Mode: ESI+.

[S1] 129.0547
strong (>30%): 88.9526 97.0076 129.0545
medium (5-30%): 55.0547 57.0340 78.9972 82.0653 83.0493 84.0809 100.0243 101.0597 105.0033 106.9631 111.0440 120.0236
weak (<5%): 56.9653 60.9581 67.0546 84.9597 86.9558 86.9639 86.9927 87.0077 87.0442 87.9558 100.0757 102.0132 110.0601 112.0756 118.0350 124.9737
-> Neutral losses: CO to 101.0597, CH2O2 to 83.0493. Fragments with one fitting formula: 111.0440 C6H7O2+, 101.0597 C5H9O2+, 83.0493 C5H7O+, 57.0340 C3H5O+, 55.0547 C4H7+. Formula: undetermined. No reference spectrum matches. Elutes at 0.1 min.

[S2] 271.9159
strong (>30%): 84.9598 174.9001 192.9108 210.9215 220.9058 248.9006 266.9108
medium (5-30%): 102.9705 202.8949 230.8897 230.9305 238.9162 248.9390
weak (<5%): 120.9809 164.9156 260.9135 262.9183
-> Reads as inorganic or metal-containing ion. Elutes at 0.1 min.

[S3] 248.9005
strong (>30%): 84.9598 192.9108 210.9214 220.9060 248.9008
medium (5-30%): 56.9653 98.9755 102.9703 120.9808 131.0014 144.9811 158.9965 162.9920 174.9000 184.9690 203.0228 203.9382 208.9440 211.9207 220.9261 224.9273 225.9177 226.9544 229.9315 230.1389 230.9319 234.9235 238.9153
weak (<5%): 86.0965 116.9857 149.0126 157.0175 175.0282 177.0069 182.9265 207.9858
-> Reads as inorganic or metal-containing ion. Elutes at 0.2 min.

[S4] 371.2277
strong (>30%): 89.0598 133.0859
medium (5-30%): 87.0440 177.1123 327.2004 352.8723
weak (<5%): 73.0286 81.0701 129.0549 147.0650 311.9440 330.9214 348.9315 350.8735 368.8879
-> [M+H]+ of C16H34O9, probably Octaethylene glycol, OCCOCCOCCOCCOCCOCCOCCOCCO. Class: Organooxygen compounds. Elutes at 0.2 min.
Structure candidates for C16H34O9 [M+H]+, most likely first: Octaethylene glycol, OCCOCCOCCOCCOCCOCCOCCOCCO: 0.89; none of these: 0.11
Fragment ions: 327.2004 = C14H31O8+ loss of C2H4O; 177.1123 = C8H17O4+ loss of C8H18O5; 129.0549 = C6H9O3+; 89.0598 = C4H9O2+; 87.0440 = C4H7O2+; 73.0286 = C3H5O2+

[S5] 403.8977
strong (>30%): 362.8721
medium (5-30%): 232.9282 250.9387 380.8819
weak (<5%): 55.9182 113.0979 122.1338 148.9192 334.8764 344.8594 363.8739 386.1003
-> Reads as inorganic or metal-containing ion. Elutes at 0.2 min.

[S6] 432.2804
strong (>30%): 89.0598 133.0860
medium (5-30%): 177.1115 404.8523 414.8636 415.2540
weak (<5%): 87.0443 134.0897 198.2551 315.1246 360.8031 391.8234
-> [M+NH4]+ of C18H38O10, probably Nonaethylene glycol, OCCOCCOCCOCCOCCOCCOCCOCCOCCO. Class: Organooxygen compounds. Elutes at 0.2 min.
Structure candidates for C18H38O10 [M+NH4]+, most likely first: Nonaethylene glycol, OCCOCCOCCOCCOCCOCCOCCOCCOCCO: 0.86; none of these: 0.14
Fragment ions: 415.2540 = C18H39O10+ loss of NH3; 177.1115 = C8H17O4+; 89.0598 = C4H9O2+

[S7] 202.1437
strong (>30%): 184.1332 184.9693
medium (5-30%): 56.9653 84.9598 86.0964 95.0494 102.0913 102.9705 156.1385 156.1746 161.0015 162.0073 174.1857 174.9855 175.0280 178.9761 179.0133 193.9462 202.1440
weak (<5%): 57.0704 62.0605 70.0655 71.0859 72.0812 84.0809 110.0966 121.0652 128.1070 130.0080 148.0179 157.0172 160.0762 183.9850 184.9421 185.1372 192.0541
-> Best ion formula, uncertain: C10H20NO3+. Elutes at 0.2 min.
Fragment ions: 202.1440 = C10H20NO3+ precursor; 184.1332 = C10H18NO2+ loss of H2O; 156.1385 = C9H18NO+ loss of CH2O2; 121.0652 = C8H9O+ loss of C2H11NO2; 102.0913 = C5H12NO+ loss of C5H8O2; 95.0494 = C6H7O+ loss of C4H13NO2; 86.0964 = C5H12N+ loss of C5H8O3; 57.0704 = C4H9+ loss of C6H11NO3

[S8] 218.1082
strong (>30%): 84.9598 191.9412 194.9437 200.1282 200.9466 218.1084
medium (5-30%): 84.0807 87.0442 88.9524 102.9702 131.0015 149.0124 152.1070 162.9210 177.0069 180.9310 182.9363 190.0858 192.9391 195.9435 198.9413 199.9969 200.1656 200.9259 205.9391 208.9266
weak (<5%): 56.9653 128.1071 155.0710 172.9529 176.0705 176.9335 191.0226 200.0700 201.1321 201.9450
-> Formula: undetermined. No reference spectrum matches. Elutes at 0.2 min.

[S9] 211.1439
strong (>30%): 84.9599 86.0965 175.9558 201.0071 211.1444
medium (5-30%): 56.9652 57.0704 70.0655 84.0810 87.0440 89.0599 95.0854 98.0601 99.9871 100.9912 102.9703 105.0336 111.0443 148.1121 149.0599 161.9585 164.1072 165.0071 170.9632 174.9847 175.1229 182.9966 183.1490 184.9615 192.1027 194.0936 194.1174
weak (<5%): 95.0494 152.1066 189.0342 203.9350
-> Composition C11H19N2O2+; not identified further. Elutes at 0.2 min.

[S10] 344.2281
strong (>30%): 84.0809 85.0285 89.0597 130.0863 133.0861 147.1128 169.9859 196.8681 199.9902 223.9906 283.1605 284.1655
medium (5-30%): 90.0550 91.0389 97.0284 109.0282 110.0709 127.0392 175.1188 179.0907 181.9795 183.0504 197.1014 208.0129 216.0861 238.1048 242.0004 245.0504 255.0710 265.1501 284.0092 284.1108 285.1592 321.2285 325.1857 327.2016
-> Composition C14H34NO8+; not identified further. A better scan would help confirm this. Elutes at 0.2 min.

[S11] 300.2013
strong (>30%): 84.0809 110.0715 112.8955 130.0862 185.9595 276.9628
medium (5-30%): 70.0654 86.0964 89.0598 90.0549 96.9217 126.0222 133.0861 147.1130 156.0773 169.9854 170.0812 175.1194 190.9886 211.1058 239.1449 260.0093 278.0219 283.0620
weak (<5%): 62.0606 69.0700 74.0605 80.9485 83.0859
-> Composition C12H30NO7+; not identified further. A better scan would help confirm this. Elutes at 0.2 min.

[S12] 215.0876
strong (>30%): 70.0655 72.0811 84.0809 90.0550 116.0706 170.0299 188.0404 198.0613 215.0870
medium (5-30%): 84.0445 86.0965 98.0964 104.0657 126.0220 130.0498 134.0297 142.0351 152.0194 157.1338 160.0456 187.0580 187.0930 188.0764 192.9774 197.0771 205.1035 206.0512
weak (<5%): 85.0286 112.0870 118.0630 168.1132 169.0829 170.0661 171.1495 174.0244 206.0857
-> Neutral losses: NH3 to 198.0613, H2O to 197.0771, CO to 187.0930, C2H7N to 170.0299. Formula: undetermined. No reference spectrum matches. Elutes at 0.2 min.

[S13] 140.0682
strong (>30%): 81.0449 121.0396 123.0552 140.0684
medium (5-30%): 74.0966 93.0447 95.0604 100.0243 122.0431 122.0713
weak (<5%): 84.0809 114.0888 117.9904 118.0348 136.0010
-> Fragments with one fitting formula: 95.0604 C5H7N2+, 93.0447 C5H5N2+, 81.0449 C4H5N2+. Formula: undetermined. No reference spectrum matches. Elutes at 0.3 min.

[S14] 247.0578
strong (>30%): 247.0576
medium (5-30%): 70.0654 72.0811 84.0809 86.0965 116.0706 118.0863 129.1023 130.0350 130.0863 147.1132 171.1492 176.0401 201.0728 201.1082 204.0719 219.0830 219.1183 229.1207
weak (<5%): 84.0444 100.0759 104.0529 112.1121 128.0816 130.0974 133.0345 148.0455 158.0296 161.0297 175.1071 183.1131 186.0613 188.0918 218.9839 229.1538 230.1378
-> Fragments with one fitting formula: 130.0974 C5H12N3O+, 130.0863 C6H12NO2+, 128.0816 C5H10N3O+, 118.0863 C5H12NO2+, 116.0706 C5H10NO2+, 100.0759 C5H10NO+, 86.0965 C5H12N+, 84.0809 C5H10N+, 84.0444 C4H6NO+, 72.0811 C4H10N+, 70.0654 C4H8N+. Often a marker: 86.0965 (leucine or isoleucine immonium), 84.0809 (lysine or pipecolate immonium), 70.0654 (proline immonium); isomers are possible. Formula: undetermined. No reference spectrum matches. Elutes at 0.3 min.

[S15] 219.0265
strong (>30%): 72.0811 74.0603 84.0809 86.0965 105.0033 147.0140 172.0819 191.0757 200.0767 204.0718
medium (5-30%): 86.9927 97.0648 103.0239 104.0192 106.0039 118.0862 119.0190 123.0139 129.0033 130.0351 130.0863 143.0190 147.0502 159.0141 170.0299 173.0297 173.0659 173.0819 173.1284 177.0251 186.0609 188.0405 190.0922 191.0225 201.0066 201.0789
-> Fragments with one fitting formula: 74.0603 C3H8NO+. Formula: undetermined. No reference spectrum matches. Elutes at 0.3 min.

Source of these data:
Organism: Homo sapiens
Instrument: Q Exactive
Study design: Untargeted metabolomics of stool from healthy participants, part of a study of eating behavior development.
Clinical group: healthy
Material: stool
Method: C18 RP-UHPLC, Q Exactive, positive mode
Extract: ethanol-water (9:1)
Title: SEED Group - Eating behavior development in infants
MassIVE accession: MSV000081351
